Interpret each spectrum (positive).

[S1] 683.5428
strong (>30%): 353.2670
medium (5-30%): 623.4610 354.2648 331.2166 311.1922 337.1063 313.2047
weak (<5%): 501.7627 389.3966 388.2643 355.1913 329.1955 [C17H29O6+] 369.1479 463.9152 565.0840 168.9718 355.1483 428.3264
Interpretation: Composition C38H76NaO8+; not identified further. This scan alone may not settle the call. Confidence 0.90. Retention 473 s.

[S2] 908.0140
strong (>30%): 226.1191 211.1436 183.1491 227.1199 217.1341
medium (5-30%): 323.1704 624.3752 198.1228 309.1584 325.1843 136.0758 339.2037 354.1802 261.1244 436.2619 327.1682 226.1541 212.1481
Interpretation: Low-mass fragments fit 136.0758 C8H10NO+. Commonly read as 136.0758 (tyrosine immonium), though other structures fit. Retention 304 s.

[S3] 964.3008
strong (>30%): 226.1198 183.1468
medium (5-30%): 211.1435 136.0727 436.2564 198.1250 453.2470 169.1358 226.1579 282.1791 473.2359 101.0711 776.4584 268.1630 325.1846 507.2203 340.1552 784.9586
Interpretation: Low-mass fragments fit 101.0711 C4H9N2O+. Retention 308 s.

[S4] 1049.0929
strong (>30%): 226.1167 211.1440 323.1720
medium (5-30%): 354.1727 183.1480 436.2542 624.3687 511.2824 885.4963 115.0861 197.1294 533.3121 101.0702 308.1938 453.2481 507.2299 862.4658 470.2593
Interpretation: Low-mass fragments fit 115.0861 C5H11N2O+, 101.0702 C4H9N2O+. Retention 303 s.

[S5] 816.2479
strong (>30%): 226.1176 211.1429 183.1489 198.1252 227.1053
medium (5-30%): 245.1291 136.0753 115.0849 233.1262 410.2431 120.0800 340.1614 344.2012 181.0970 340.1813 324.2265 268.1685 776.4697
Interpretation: Low-mass fragments fit 120.0800 C8H10N+. Commonly read as 120.0800 (phenylalanine immonium), though other structures fit. Retention 279 s.

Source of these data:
Species: Homo sapiens
Instrument: maXis
Extract: methanol-water (4:1)
Method: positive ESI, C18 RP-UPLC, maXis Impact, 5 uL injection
Material: breast milk
Clinical group: healthy
Repository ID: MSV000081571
